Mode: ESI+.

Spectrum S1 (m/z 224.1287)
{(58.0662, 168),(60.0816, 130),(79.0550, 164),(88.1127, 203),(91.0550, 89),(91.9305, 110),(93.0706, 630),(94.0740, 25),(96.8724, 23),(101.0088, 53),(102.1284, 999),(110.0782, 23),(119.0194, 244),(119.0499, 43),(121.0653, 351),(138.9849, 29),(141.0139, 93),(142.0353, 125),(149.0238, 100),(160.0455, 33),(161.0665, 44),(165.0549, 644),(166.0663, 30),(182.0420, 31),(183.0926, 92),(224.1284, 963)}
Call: The ion is C12H18NO3+. (p = 1.00). Retention time: 5.8 min.
Peaks:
- 58.0662 C3H8N+
- 60.0816 C3H10N+
- 79.0550 C6H7+
- 88.1127 C5H14N+
- 91.0550 C7H7+
- 93.0706 C7H9+
- 119.0499 C8H7O+
- 121.0653 C8H9O+
- 165.0549 C9H9O3+ loss of C3H9N
- 224.1284 C12H18NO3+ (precursor)

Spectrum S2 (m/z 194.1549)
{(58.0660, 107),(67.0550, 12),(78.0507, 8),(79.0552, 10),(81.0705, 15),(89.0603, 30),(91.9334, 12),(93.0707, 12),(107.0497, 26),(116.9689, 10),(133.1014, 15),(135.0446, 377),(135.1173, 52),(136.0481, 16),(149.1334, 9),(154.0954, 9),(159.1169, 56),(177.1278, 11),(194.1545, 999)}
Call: Ion C12H20NO+, likely [M+H]+ of C12H19NO; structure open. Retention time: 5.7 min.

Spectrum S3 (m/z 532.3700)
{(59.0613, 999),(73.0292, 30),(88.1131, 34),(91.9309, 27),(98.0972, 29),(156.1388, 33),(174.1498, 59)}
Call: Best ion formula, uncertain: C26H56NNaO6P+. Another ion of the same compound would help confirm this. Much of the strong signal is not assigned to this ion. Retention time: 5.7 min.

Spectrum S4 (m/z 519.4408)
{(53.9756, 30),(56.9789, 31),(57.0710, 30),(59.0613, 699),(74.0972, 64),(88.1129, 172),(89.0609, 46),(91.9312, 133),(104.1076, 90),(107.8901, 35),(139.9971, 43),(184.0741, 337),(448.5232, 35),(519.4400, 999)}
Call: By mass alone: 104.1076 C5H14NO+, 89.0609 C4H9O2+, 88.1129 C5H14N+, 74.0972 C4H12N+, 59.0613 C2H7N2+. No confident formula. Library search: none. Retention time: 5.7 min.

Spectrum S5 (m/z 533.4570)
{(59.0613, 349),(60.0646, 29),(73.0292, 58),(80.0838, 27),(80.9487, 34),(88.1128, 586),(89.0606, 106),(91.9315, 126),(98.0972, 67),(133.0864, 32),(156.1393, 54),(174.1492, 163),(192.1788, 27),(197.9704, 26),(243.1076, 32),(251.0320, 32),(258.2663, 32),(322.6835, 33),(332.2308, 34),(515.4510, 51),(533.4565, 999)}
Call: Best ion formula, uncertain: C32H62NaO4+. Another ion of the same compound would help confirm this. Retention time: 5.8 min.

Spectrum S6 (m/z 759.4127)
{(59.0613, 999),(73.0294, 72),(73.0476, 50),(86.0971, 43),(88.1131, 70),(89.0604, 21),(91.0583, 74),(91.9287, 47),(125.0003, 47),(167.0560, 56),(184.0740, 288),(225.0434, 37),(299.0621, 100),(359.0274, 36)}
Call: Best ion formula, uncertain: C38H63O15+. The call may need more than this one scan. Much of the strong signal is not assigned to this ion. Retention time: 5.9 min.

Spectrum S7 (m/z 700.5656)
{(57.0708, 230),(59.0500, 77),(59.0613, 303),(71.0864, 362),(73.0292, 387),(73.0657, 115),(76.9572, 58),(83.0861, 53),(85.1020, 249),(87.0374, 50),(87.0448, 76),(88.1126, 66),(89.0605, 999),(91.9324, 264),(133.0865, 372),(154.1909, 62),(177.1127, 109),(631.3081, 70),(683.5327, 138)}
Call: By mass alone: 89.0605 C4H9O2+, 88.1126 C5H14N+, 87.0448 C4H7O2+, 85.1020 C6H13+, 83.0861 C6H11+, 73.0657 C4H9O+, 73.0292 C3H5O2+, 71.0864 C5H11+, 59.0613 C2H7N2+, 59.0500 C3H7O+, 57.0708 C4H9+. No confident formula. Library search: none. Retention time: 5.8 min.

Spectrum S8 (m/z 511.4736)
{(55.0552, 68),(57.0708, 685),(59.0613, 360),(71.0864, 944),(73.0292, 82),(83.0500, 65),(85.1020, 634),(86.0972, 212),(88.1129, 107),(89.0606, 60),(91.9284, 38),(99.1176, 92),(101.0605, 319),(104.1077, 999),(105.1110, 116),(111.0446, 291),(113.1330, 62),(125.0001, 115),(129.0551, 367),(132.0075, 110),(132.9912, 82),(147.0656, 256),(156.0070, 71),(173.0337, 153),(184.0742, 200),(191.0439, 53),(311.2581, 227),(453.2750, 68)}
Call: By mass alone: 113.1330 C8H17+, 104.1077 C5H14NO+, 99.1176 C7H15+, 89.0606 C4H9O2+, 88.1129 C5H14N+, 86.0972 C5H12N+, 85.1020 C6H13+, 83.0500 C5H7O+, 73.0292 C3H5O2+, 71.0864 C5H11+, 59.0613 C2H7N2+, 57.0708 C4H9+, 55.0552 C4H7+. No confident formula. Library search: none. Retention time: 5.6 min.

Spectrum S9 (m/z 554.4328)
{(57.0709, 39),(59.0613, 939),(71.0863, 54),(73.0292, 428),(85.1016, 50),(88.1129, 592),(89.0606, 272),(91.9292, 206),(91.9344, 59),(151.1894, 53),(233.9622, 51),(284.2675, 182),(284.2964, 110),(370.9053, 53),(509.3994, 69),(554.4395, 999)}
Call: By mass alone: 89.0606 C4H9O2+, 88.1129 C5H14N+, 85.1016 C6H13+, 73.0292 C3H5O2+, 71.0863 C5H11+, 59.0613 C2H7N2+. Formula candidates: C34H56N3O3+ 0.12. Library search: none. Retention time: 5.7 min.

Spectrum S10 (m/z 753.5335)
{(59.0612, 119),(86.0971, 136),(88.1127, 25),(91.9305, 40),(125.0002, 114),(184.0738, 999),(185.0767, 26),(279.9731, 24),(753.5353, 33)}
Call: By mass alone: 86.0971 C5H12N+, 59.0612 C2H7N2+. No confident formula. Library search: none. Retention time: 5.9 min.

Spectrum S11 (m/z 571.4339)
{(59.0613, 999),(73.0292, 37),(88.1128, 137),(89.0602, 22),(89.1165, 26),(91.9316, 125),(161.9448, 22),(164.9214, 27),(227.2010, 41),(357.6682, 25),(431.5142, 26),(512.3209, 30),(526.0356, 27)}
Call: By mass alone: 88.1128 C5H14N+, 59.0613 C2H7N2+. No confident formula. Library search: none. Retention time: 5.8 min.

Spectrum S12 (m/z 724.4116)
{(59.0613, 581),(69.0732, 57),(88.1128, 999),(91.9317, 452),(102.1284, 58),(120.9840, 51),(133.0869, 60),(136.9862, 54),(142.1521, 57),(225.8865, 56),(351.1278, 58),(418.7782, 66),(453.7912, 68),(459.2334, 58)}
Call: By mass alone: 102.1284 C6H16N+, 88.1128 C5H14N+, 59.0613 C2H7N2+. No confident formula. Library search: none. Retention time: 5.9 min.

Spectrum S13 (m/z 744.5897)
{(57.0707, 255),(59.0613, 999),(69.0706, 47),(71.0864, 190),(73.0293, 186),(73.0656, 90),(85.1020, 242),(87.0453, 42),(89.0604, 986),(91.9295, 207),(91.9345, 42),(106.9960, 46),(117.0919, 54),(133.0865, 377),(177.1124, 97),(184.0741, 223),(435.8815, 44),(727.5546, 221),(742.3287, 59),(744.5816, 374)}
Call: Best ion formula, uncertain: C42H83NO7P+. The call may need more than this one scan. (p = 0.60). Retention time: 5.7 min.
Peaks:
- 57.0707 C4H9+
- 69.0706 C5H9+
- 71.0864 C5H11+
- 73.0293 C3H5O2+
- 73.0656 C4H9O+
- 85.1020 C6H13+
- 87.0453 C4H7O2+
- 117.0919 C6H13O2+

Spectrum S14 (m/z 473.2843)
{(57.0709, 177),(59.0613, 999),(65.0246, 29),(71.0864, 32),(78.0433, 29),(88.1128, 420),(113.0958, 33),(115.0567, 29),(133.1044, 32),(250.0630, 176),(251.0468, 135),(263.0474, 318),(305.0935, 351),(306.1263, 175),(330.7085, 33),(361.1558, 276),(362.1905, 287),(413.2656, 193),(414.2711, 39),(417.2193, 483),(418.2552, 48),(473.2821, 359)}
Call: Neutral losses: C2H4O2 to 413.2656. By mass alone: 88.1128 C5H14N+, 59.0613 C2H7N2+, 57.0709 C4H9+. No confident formula. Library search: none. Retention time: 5.7 min.

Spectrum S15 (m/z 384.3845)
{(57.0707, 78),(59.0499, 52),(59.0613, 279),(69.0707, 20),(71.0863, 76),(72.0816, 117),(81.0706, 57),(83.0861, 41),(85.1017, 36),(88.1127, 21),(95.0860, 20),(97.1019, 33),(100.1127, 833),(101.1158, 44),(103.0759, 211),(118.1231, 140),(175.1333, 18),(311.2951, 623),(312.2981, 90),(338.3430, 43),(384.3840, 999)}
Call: [M+H]+ of C24H49NO2; a weak lead is Diethylaminoethyl stearate, CCCCCCCCCCCCCCCCCC(=O)OCCN(CC)CC or something close to it. Likely class: Fatty Acyls. (p = 0.59). Retention time: 5.7 min.
Peaks:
- 57.0707 C4H9+
- 59.0499 C3H7O+
- 71.0863 C5H11+
- 72.0816 C4H10N+
- 81.0706 C6H9+
- 83.0861 C6H11+
- 85.1017 C6H13+
- 97.1019 C7H13+
- 100.1127 C6H14N+
- 103.0759 C5H11O2+
- 118.1231 C6H16NO+
- 311.2951 C20H39O2+ loss of C4H11N
- 338.3430 C22H44NO+ loss of C2H6O
- 384.3840 C24H50NO2+ (precursor)
Chance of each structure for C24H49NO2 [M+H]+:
- Diethylaminoethyl stearate, CCCCCCCCCCCCCCCCCC(=O)OCCN(CC)CC: 0.59
- not listed: 0.41

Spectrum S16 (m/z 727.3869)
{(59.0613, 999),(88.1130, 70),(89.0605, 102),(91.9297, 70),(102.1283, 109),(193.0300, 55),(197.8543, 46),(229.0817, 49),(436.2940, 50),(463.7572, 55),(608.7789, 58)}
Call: By mass alone: 102.1283 C6H16N+, 89.0605 C4H9O2+, 88.1130 C5H14N+, 59.0613 C2H7N2+. No confident formula. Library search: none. Retention time: 5.9 min.

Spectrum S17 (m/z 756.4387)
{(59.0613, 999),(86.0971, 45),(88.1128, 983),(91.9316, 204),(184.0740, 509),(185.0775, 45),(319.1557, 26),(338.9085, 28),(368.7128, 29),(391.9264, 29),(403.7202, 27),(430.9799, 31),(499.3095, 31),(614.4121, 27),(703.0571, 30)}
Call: By mass alone: 88.1128 C5H14N+, 59.0613 C2H7N2+. No confident formula. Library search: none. Retention time: 5.9 min.

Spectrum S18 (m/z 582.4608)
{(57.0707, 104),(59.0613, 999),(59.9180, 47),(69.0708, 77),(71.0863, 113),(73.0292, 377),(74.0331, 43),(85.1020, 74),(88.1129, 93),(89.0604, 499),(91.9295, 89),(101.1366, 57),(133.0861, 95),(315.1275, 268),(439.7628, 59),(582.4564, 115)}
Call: Best ion formula, uncertain: C30H64NO9+. The call may need more than this one scan. Retention time: 5.8 min.

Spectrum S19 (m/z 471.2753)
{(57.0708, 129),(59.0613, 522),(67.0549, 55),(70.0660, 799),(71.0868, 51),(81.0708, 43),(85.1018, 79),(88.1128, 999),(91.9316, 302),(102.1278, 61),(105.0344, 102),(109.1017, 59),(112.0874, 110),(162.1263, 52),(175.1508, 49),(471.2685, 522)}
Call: By mass alone: 109.1017 C8H13+, 102.1278 C6H16N+, 88.1128 C5H14N+, 85.1018 C6H13+, 71.0868 C5H11+, 70.0660 C4H8N+, 67.0549 C5H7+, 59.0613 C2H7N2+, 57.0708 C4H9+. No confident formula. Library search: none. Retention time: 5.8 min.

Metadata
Organism: Homo sapiens
MS platform: Q-Exactive
Preparation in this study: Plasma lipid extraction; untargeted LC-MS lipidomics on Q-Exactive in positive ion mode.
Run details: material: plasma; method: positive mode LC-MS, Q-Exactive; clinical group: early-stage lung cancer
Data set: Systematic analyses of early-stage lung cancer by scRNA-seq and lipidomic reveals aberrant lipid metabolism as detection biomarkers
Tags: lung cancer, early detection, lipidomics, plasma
